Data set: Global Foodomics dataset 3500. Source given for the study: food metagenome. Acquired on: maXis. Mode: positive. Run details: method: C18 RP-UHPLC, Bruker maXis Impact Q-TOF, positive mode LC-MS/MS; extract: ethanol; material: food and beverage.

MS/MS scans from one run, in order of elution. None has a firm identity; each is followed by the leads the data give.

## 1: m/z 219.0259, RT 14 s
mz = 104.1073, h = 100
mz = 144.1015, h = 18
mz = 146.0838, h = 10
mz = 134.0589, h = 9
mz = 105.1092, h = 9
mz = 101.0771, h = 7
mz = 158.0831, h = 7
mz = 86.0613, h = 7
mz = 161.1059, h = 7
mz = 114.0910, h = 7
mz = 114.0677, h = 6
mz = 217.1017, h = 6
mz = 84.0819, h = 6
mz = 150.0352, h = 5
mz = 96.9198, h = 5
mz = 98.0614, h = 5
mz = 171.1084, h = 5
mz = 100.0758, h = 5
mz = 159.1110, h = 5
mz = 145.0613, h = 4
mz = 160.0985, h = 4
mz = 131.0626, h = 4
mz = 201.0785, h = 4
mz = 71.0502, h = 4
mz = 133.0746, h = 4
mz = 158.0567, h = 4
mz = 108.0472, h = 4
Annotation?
Not annotated.

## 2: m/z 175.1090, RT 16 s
mz = 70.0651, h = 100, annotation = C4H8N+
mz = 173.0734, h = 50
mz = 84.0549, h = 30
mz = 100.0753, h = 15, annotation = C5H10NO+ (C2H5NO2 lost)
mz = 113.0706, h = 15, annotation = C5H9N2O+ (C2H6O2 lost)
mz = 116.0705, h = 10, annotation = C5H10NO2+ (C2H5NO lost)
mz = 102.0375, h = 9
mz = 112.0760, h = 9, annotation = C6H10NO+ (CH5NO2 lost)
mz = 129.0475, h = 9
mz = 130.0984, h = 8
mz = 158.0809, h = 7, annotation = C7H12NO3+ (NH3 lost)
mz = 84.0800, h = 6, annotation = C5H10N+ (C2H5NO3 lost)
mz = 98.0599, h = 5, annotation = C5H8NO+ (C2H7NO2 lost)
mz = 68.0497, h = 4, annotation = C4H6N+
mz = 86.0604, h = 4
mz = 71.0665, h = 3
mz = 88.0391, h = 3
mz = 72.0816, h = 3
mz = 85.0589, h = 2
mz = 114.0921, h = 2
mz = 115.0575, h = 2
mz = 128.1066, h = 2
mz = 117.0715, h = 2
mz = 114.0540, h = 2
What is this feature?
Ion C7H15N2O3+, likely [M+H]+ of C7H14N2O3; structure open. Likely class: Carboxylic acids and derivatives. (p = 0.74)

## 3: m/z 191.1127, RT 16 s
mz = 86.0602, h = 100, annotation = C4H8NO+
mz = 68.0498, h = 84, annotation = C4H6N+
mz = 144.1125, h = 53
mz = 84.0815, h = 30, annotation = C5H10N+
mz = 118.0858, h = 22, annotation = C5H12NO2+ (CH3N3O lost)
mz = 111.0552, h = 21, annotation = C5H7N2O+ (CH8N2O2 lost)
mz = 114.0556, h = 21, annotation = C5H8NO2+ (CH7N3O lost)
mz = 132.0667, h = 21
mz = 172.0943, h = 20
mz = 144.0433, h = 20
mz = 98.0699, h = 14
mz = 119.0677, h = 13
mz = 102.0667, h = 12, annotation = C3H8N3O+ (C3H7NO2 lost)
mz = 131.0767, h = 11
mz = 144.0726, h = 11
mz = 146.0920, h = 11, annotation = C5H12N3O2+ (CH3NO lost)
mz = 130.0849, h = 10
mz = 156.0789, h = 10
mz = 70.0663, h = 10
mz = 147.0629, h = 9
mz = 101.0793, h = 9
mz = 85.0289, h = 9, annotation = C4H5O2+
mz = 129.0634, h = 8
mz = 84.0553, h = 8, annotation = C3H6N3+
mz = 116.0516, h = 8
mz = 88.0743, h = 8
mz = 157.0588, h = 8
mz = 103.0384, h = 7, annotation = C4H7O3+ (C2H8N4 lost)
What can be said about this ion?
Ion C6H15N4O3+, likely [M+H]+ of C6H14N4O3; structure open. Likely class: Carboxylic acids and derivatives. (p = 0.74).
Chance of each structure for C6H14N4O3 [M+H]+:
  gamma-Hydroxy-arginine, N=C(N)NCC(O)CC(N)C(=O)O: 21%
  none of these: 79%

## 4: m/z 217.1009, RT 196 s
mz = 130.0319, h = 100, annotation = C5H8NOS+ (C4H9NO lost)
mz = 86.0061, h = 43, annotation = C3H4NS+
mz = 84.0814, h = 15, annotation = C5H10N+
mz = 131.0340, h = 10
mz = 132.0274, h = 9
mz = 123.0790, h = 7
mz = 84.9612, h = 6
mz = 99.0761, h = 5
mz = 134.0048, h = 5
Best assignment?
Tentatively dimorpholin-4-ylmethanethione, S=C(N1CCOCC1)N1CCOCC1 (C9H16N2O2S, [M+H]+). Likely class: Oxazinanes. (p = 0.64).
Chance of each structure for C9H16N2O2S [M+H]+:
  dimorpholin-4-ylmethanethione, S=C(N1CCOCC1)N1CCOCC1: 64%
  none of these: 36%

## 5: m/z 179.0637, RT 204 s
mz = 179.0634, h = 100, annotation = C9H11N2S+ precursor
mz = 136.0202, h = 84
mz = 164.0392, h = 69, annotation = C8H8N2S+•
mz = 135.0132, h = 41, annotation = C7H5NS+•
mz = 163.0323, h = 24, annotation = C8H7N2S+ (CH4 lost)
mz = 137.0253, h = 12
mz = 91.0536, h = 9, annotation = C7H7+ (C2H4N2S lost)
mz = 139.0751, h = 8
mz = 150.0042, h = 8
mz = 109.0103, h = 8, annotation = C6H5S+ (C3H6N2 lost)
mz = 177.0486, h = 8
mz = 166.0345, h = 7
mz = 124.0488, h = 6
mz = 138.0181, h = 5
mz = 165.0448, h = 4
mz = 123.0125, h = 4
mz = 135.0818, h = 3
mz = 119.0514, h = 3
mz = 123.0797, h = 3
mz = 126.0668, h = 3
What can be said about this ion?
Ion formula probably C9H11N2S+. The call may need more than this one scan. (p = 0.73).
Chance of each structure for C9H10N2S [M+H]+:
  N,N-dimethyl-1,3-benzothiazol-2-amine, CN(C)c1nc2ccccc2s1: 41%
  none of these: 59%

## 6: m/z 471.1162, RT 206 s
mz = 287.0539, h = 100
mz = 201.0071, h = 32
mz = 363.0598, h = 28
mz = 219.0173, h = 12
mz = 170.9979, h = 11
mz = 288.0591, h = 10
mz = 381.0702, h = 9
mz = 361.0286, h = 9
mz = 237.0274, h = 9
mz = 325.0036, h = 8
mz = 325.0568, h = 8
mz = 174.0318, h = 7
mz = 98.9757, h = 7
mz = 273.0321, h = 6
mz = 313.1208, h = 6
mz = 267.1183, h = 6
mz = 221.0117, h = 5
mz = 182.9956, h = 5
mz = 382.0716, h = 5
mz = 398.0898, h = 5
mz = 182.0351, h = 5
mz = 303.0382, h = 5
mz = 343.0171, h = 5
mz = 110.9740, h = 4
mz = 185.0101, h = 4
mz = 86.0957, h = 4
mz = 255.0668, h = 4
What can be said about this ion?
Reads as iron adduct ion (FeC16H31O12+). (p = 0.71)

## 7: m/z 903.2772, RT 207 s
mz = 287.0547, h = 100, annotation = C15H11O6+
mz = 433.1125, h = 43, annotation = C21H21O10+
mz = 288.0579, h = 17
mz = 434.1158, h = 10
mz = 129.0546, h = 5, annotation = C6H9O3+
mz = 147.0652, h = 4
mz = 85.0281, h = 3
mz = 595.1633, h = 3
mz = 289.0618, h = 2
Which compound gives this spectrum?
Tentatively CC1OC(OCC2OC(OC3C(Oc4c(-c5ccc(O)cc5)oc5cc(OC6OC(C)C(O)C(O)C6O)cc(O)c5c4=O)OC(CO)C(O)C3O)C(O)C(O)C2O)C(O)C(O)C1O or a related isomer (C39H50O24, [M+H]+). Likely class: Flavonoids. (p = 0.53).
Chance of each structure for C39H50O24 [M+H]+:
  CC1OC(Oc2c(-c3ccc(O)cc3)oc3cc(OC4OC(C)C(O)C(O)C4OC4OC(CO)C(O)C(O)C4OC4OC(CO)C(O)C(O)C4O)cc(O)c3c2=O)C(O)C(O)C1O: 13%
  CC1OC(OCC2OC(OC3C(Oc4c(-c5ccc(O)cc5)oc5cc(OC6OC(C)C(O)C(O)C6O)cc(O)c5c4=O)OC(CO)C(O)C3O)C(O)C(O)C2O)C(O)C(O)C1O: 8%
  CC1OC(OC2C(O)C(C)OC(Oc3cc(O)c4c(=O)c(OC5OC(COC6OC(CO)C(O)C(O)C6O)C(O)C(O)C5O)c(-c5ccc(O)cc5)oc4c3)C2O)C(O)C(O)C1O: 7%
  CC1OC(Oc2cc(O)c3c(=O)c(OC4OC(C)C(OC5OC(CO)C(O)C(O)C5O)C(O)C4O)c(-c4ccc(O)cc4)oc3c2)C(O)C(O)C1OC1OC(CO)C(O)C(O)C1O: 4%
  none of these: 68%

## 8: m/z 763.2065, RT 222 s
mz = 763.2060, h = 100, annotation = C33H40NaO19+ precursor
mz = 617.1488, h = 80
mz = 618.1525, h = 27
mz = 331.1007, h = 20
mz = 619.1598, h = 5, annotation = C27H32NaO15+
mz = 332.0991, h = 4
Which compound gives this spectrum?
Tentatively CC1OC(Oc2c(-c3ccc(O)cc3)oc3cc(OC4OC(CO)C(O)C(O)C4OC4OC(C)C(O)C(O)C4O)cc(O)c3c2=O)C(O)C(O)C1O or a related isomer (C33H40O19, [M+Na]+). Likely class: Flavonoids. (p = 0.52).
Chance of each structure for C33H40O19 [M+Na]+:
  CC1OC(Oc2c(-c3ccc(O)cc3)oc3cc(OC4OC(CO)C(O)C(O)C4OC4OC(C)C(O)C(O)C4O)cc(O)c3c2=O)C(O)C(O)C1O: 19%
  Kaempferol-3-O-robinoside-7-O-rhamnoside, CC1OC(OCC2OC(Oc3c(-c4ccc(O)cc4)oc4cc(OC5OC(C)C(O)C(O)C5O)cc(O)c4c3=O)C(O)C(O)C2O)C(O)C(O)C1O: 11%
  none of these: 70%

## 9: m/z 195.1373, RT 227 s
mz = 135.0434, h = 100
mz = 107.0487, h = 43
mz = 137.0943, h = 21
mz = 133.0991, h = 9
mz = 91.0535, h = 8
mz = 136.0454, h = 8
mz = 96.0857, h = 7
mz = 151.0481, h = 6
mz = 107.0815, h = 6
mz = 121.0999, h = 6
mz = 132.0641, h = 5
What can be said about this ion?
By mass alone: 91.0535 C7H7+.

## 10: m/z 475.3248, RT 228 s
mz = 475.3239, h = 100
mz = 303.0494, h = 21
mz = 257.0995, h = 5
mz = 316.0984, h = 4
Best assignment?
Ion formula probably C24H44N4NaO4+. This ion alone may not settle the call.

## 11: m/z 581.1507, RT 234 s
mz = 287.0553, h = 100, annotation = C15H11O6+
mz = 288.0583, h = 16
mz = 558.0113, h = 5
mz = 323.1563, h = 4
mz = 255.1181, h = 3
mz = 579.2349, h = 3
mz = 209.0746, h = 2
mz = 181.0851, h = 2
What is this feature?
Likely Cyanidine-3-O-sambubioside, OCC1OC(Oc2cc3c(O)cc(O)cc3[o+]c2-c2ccc(O)c(O)c2)C(OC2OCC(O)C(O)C2O)C(O)C1O or a close isomer (C26H29O15, [M]+). Likely class: Flavonoids. (p = 0.71).
Chance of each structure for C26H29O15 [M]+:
  Cyanidine-3-O-sambubioside, OCC1OC(Oc2cc3c(O)cc(O)cc3[o+]c2-c2ccc(O)c(O)c2)C(OC2OCC(O)C(O)C2O)C(O)C1O: 71%
  Oc1cc(O)c2cc(OC3OC(COC4OCC(O)C(O)C4O)C(O)C(O)C3O)c(-c3ccc(O)c(O)c3)[o+]c2c1: 3%
  none of these: 26%

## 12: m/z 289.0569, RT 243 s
mz = 154.0425, h = 100, annotation = C6H8N3S+ from *SCc1cnc(C)nc1N
mz = 287.0547, h = 61
mz = 123.0783, h = 51, annotation = C6H9N3+•
mz = 122.0712, h = 28, annotation = C6H8N3+ from *Cc1cnc(C)nc1N
mz = 136.0199, h = 28
mz = 81.0444, h = 18, annotation = C4H5N2+
mz = 289.0562, h = 17, annotation = C13H13N4S2+ precursor
mz = 167.9920, h = 14
mz = 256.0777, h = 13, annotation = C13H12N4S+•
mz = 113.0168, h = 10, annotation = C4H5N2S+
mz = 153.0206, h = 6
mz = 147.0806, h = 6
mz = 137.0247, h = 5
mz = 147.1173, h = 5
mz = 138.0156, h = 5
mz = 155.0454, h = 5
mz = 124.0827, h = 5
mz = 145.1000, h = 5
mz = 121.0965, h = 5
mz = 160.9913, h = 4
mz = 161.0562, h = 4
mz = 240.0579, h = 4, annotation = C13H10N3S+ (H3NS lost)
mz = 109.1014, h = 4
mz = 139.1134, h = 4
mz = 121.0635, h = 4
mz = 257.0866, h = 4
mz = 187.0323, h = 4, annotation = C10H7N2S+
mz = 165.0916, h = 4
Identity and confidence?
[M+H]+ of C13H12N4S2, probably Cc1ncc(CSc2nc3ccccc3s2)c(N)n1. Likely class: Benzothiazoles. (p = 0.70).
Chance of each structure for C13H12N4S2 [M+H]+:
  Cc1ncc(CSc2nc3ccccc3s2)c(N)n1: 70%
  none of these: 30%

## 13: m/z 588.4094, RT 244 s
mz = 588.4108, h = 100, annotation = C30H55N5NaO5+ precursor
mz = 317.0843, h = 37
mz = 558.0172, h = 30
mz = 293.0407, h = 25
mz = 586.0436, h = 14
mz = 318.0875, h = 10
mz = 475.9942, h = 9
mz = 271.0578, h = 9
mz = 437.0851, h = 8
mz = 123.0413, h = 6
mz = 455.0929, h = 6
mz = 341.1516, h = 5
mz = 287.1383, h = 5, annotation = C16H19N2O3+
mz = 145.0462, h = 5, annotation = C4H10NaO4+
mz = 339.1437, h = 5
mz = 455.9816, h = 4
mz = 201.0121, h = 4
mz = 393.9818, h = 4
mz = 271.1107, h = 4, annotation = C20H15O+
mz = 309.1310, h = 4
mz = 187.0352, h = 4, annotation = C6H7N2O5+
mz = 294.0379, h = 4
Identity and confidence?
Ion formula probably C30H55N5NaO5+. This ion alone may not settle the call. (p = 0.58)

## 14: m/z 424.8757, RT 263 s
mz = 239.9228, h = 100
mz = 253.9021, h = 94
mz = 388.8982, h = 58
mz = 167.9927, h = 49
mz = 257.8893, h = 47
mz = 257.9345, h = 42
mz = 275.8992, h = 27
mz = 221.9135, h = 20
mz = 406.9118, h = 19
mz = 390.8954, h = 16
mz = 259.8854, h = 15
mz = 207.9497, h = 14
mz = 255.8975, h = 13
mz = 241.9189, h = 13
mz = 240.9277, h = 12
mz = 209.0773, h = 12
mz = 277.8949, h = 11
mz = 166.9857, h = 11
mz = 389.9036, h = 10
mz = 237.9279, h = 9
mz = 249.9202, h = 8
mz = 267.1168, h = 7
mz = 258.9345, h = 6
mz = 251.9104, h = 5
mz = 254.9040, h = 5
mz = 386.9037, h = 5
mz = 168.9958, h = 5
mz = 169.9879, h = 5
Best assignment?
Likely inorganic or metal-containing ion. (p = 0.80)

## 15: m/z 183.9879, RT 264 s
mz = 165.9773, h = 100, annotation = C7H4NS2+ (H2O lost)
mz = 122.0055, h = 35, annotation = C6H4NS+ (CH2OS lost)
mz = 108.0023, h = 33, annotation = C6H4S+•
mz = 166.9822, h = 14
mz = 130.0391, h = 8
mz = 167.9742, h = 7
mz = 138.9667, h = 6
mz = 132.9979, h = 4
mz = 109.0071, h = 3
mz = 183.9872, h = 3, annotation = C7H6NOS2+ precursor
mz = 123.0088, h = 3
mz = 102.0337, h = 3
Which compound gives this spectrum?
Tentatively 2-hydroxysulfanyl-1,3-benzothiazole, OSc1nc2ccccc2s1 (C7H5NOS2, [M+H]+). (p = 0.60).
Chance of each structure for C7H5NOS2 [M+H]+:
  2-hydroxysulfanyl-1,3-benzothiazole, OSc1nc2ccccc2s1: 60%
  none of these: 40%
